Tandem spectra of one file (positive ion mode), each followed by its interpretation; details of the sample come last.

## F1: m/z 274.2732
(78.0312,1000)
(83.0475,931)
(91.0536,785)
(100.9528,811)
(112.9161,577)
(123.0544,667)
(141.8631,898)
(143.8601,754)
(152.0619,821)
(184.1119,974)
Composition C16H36NO2+; not identified further. This scan alone may not settle the call. Some main peaks are unassigned, so the spectrum may be mixed. Retention time: 897 s.

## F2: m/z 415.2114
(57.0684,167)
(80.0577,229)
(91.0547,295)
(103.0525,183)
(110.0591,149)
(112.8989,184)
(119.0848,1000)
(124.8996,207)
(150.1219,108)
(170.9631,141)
Composition C24H31O6+; not identified further. Retention time: 891 s.

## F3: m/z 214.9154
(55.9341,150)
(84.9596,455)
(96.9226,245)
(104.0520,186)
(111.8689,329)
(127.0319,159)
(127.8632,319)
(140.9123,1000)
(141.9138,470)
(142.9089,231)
Likely inorganic or metal-containing ion. (p = 0.65). Retention time: 898 s.

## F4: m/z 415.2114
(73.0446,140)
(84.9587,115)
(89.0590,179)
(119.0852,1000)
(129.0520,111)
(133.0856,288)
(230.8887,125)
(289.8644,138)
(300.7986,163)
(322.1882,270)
Tentative composition C24H31O6+. (p = 0.87). Retention time: 894 s.
Chance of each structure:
Schizandrin, COc1cc2c(c(OC)c1OC)-c1c(cc(OC)c(OC)c1OC)CC(C)(O)C(C)C2 as [M+H-H2O]+ 25%
Dimethyldibenzylidene sorbitol, Cc1ccc(C2OC3COC(c4ccc(C)c(C)c4)OC3C(C(O)CO)O2)cc1C as [M+H]+ 5%
something else 70%
Peak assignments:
119.0852: C9H11+

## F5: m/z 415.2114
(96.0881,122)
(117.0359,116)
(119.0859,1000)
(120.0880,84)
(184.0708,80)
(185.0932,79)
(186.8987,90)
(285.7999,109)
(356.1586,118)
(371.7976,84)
Likely formula C24H30O6 ([M+H]+, ion C24H31O6+). (p = 0.80). Retention time: 892 s.
Peak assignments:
356.1586: C21H24O5+•
119.0859: C9H11+

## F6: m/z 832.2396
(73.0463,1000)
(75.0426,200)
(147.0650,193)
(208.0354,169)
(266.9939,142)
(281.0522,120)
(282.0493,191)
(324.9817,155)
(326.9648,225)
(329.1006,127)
Likely siloxane background ion. This scan alone may not settle the call. (p = 0.93). Retention time: 895 s.

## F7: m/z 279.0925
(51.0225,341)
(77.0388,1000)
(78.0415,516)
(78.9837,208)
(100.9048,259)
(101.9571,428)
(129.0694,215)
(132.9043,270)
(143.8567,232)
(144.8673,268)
Composition C18H16OP+; not identified further. This scan alone may not settle the call. Some main peaks are unassigned, so the spectrum may be mixed. Retention time: 893 s.

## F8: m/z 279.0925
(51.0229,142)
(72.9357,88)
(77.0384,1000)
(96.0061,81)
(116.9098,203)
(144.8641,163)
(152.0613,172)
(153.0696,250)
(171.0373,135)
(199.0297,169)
Tentative composition C18H16OP+. Retention time: 891 s.

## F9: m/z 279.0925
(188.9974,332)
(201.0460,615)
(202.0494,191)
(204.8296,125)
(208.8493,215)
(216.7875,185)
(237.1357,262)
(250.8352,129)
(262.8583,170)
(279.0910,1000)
Likely Triphenylphosphine oxide, O=P(c1ccccc1)(c1ccccc1)c1ccccc1 (C18H15OP, [M+H]+). Retention time: 893 s.

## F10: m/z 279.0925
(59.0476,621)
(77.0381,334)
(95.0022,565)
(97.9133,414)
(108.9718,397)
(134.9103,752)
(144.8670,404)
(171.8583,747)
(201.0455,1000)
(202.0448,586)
[M+H]+ of C18H15OP; best candidate, uncertain: Triphenylphosphine oxide, O=P(c1ccccc1)(c1ccccc1)c1ccccc1. Some main peaks are unassigned, so the spectrum may be mixed. Retention time: 896 s.

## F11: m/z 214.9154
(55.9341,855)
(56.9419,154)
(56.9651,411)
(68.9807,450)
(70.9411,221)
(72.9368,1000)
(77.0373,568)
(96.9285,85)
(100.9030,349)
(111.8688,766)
Likely inorganic or metal-containing ion. (p = 0.65). Retention time: 895 s.

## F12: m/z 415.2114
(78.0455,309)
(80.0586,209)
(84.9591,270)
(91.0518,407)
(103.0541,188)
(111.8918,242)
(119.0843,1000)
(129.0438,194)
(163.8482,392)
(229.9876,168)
Tentative composition C24H31O6+. Some main peaks are unassigned, so the spectrum may be mixed. Retention time: 894 s.

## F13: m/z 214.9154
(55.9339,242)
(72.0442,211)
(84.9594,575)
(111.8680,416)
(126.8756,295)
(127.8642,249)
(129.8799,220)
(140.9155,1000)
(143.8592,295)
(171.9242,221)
Likely inorganic or metal-containing ion. (p = 0.65). Retention time: 895 s.

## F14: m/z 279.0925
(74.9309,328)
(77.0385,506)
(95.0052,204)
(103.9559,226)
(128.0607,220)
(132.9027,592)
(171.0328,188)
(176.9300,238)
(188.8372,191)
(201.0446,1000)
[M+H]+ of C18H15OP; best candidate, uncertain: Triphenylphosphine oxide, O=P(c1ccccc1)(c1ccccc1)c1ccccc1. Some main peaks are unassigned, so the spectrum may be mixed. Retention time: 895 s.

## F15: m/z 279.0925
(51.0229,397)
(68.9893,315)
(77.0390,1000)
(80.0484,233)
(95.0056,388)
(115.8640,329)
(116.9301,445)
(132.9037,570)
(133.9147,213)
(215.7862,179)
Tentative composition C18H16OP+. This scan alone may not settle the call. Some main peaks are unassigned, so the spectrum may be mixed. Retention time: 895 s.

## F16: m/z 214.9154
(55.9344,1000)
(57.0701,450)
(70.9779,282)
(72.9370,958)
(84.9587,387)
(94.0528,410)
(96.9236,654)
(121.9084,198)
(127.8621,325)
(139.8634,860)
Likely inorganic or metal-containing ion. (p = 0.65). Retention time: 893 s.

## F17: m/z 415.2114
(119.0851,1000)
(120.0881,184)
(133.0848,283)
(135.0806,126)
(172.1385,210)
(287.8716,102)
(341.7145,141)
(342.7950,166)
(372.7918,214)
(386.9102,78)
Likely formula C24H30O6 ([M+H]+, ion C24H31O6+). (p = 0.72). Retention time: 891 s.
Peak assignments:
135.0806: C9H11O+
119.0851: C9H11+

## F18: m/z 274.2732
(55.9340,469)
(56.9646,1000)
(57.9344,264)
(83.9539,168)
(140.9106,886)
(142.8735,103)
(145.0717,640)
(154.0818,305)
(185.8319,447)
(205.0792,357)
Tentative composition C16H36NO2+. This scan alone may not settle the call. Some main peaks are unassigned, so the spectrum may be mixed. Retention time: 897 s.

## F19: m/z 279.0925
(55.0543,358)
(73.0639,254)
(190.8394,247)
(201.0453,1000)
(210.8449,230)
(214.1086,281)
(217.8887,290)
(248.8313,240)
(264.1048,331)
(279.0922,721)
[M+H]+ of C18H15OP; best candidate, uncertain: Triphenylphosphine oxide, O=P(c1ccccc1)(c1ccccc1)c1ccccc1. Retention time: 891 s.

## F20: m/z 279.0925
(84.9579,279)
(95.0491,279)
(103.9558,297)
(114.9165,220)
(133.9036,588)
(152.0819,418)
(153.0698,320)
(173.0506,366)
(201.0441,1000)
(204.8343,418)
Composition C18H16OP+; not identified further. Some main peaks are unassigned, so the spectrum may be mixed. Retention time: 897 s.

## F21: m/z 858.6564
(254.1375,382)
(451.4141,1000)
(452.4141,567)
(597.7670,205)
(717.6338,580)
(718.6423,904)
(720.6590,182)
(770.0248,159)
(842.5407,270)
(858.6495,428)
Tentatively the lipid PS O-42:2 (C48H92NO9P, [M+H]+). (p = 0.59). Retention time: 892 s.
Peak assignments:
858.6495: precursor
718.6423: C42H89NO5P+
717.6338: C46H85O5+
451.4141: C29H55O3+
254.1375: C13H20NO4+

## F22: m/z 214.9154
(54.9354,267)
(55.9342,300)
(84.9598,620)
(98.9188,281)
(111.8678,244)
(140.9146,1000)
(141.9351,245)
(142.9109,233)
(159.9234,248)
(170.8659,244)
Likely inorganic or metal-containing ion. (p = 0.65). Retention time: 896 s.

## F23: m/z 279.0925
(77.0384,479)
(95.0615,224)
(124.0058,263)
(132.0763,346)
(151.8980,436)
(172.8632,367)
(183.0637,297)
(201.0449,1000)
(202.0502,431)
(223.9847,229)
Likely Triphenylphosphine oxide, O=P(c1ccccc1)(c1ccccc1)c1ccccc1 (C18H15OP, [M+H]+). Some main peaks are unassigned, so the spectrum may be mixed. Retention time: 893 s.

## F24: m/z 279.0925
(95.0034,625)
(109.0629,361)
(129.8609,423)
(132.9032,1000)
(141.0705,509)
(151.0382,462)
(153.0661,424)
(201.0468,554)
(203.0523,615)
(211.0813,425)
Tentative composition C18H16OP+. This scan alone may not settle the call. Some main peaks are unassigned, so the spectrum may be mixed. Retention time: 891 s.

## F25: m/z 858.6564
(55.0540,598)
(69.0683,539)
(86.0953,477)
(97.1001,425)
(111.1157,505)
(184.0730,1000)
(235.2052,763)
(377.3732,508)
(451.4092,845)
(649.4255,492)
Probably PS O-42:2, C48H92NO9P, as [M+H]+. (p = 0.71). Retention time: 892 s.
Peak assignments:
235.2052: C16H27O+
184.0730: C5H15NO4P+
111.1157: C8H15+
97.1001: C7H13+
86.0953: C5H12N+
55.0540: C4H7+

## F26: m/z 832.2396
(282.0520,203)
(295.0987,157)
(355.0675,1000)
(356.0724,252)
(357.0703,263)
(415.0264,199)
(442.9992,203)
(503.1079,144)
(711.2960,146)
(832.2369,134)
Likely siloxane background ion. This scan alone may not settle the call. (p = 0.93). Retention time: 893 s.

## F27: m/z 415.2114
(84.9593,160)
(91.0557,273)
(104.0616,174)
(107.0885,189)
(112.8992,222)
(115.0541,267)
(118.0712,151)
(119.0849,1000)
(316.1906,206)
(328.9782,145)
Composition C24H31O6+; not identified further. Retention time: 892 s.

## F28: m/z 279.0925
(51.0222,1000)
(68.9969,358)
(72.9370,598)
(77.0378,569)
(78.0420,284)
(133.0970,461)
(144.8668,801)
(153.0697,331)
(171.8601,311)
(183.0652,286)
Composition C18H16OP+; not identified further. This scan alone may not settle the call. Some main peaks are unassigned, so the spectrum may be mixed. Retention time: 896 s.

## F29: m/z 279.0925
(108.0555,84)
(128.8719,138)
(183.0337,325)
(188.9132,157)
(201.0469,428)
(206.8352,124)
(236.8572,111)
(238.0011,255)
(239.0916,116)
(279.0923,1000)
Tentative composition C18H16OP+. Retention time: 894 s.

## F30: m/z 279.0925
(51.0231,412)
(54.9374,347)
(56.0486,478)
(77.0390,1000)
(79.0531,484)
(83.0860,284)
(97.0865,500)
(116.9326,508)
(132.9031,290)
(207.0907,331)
Tentative composition C18H16OP+. This scan alone may not settle the call. Some main peaks are unassigned, so the spectrum may be mixed. Retention time: 898 s.

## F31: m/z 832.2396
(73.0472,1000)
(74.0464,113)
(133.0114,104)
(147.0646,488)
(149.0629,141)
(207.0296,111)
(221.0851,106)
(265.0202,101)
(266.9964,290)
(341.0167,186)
Likely siloxane background ion. (p = 0.95). Retention time: 893 s.

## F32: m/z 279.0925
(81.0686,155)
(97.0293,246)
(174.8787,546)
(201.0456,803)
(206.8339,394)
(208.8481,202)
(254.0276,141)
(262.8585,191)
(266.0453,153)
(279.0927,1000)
[M+H]+ of C18H15OP; best candidate, uncertain: Triphenylphosphine oxide, O=P(c1ccccc1)(c1ccccc1)c1ccccc1. Some main peaks are unassigned, so the spectrum may be mixed. Retention time: 897 s.

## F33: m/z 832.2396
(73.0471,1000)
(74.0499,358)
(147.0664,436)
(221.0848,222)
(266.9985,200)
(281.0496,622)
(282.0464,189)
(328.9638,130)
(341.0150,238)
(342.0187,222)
Likely siloxane background ion. (p = 0.95). Retention time: 894 s.

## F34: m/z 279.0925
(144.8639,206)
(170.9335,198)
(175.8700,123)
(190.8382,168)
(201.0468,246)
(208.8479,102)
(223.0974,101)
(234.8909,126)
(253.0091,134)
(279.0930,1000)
Tentative composition C18H16OP+. Retention time: 896 s.

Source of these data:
Organism or sample type: Tunicata
Instrument: 6545 Q-TOF LC/MS
Preparation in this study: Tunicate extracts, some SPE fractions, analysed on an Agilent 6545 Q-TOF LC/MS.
Method: Agilent 6545 Q-TOF LC/MS
Material: tunicate
Title: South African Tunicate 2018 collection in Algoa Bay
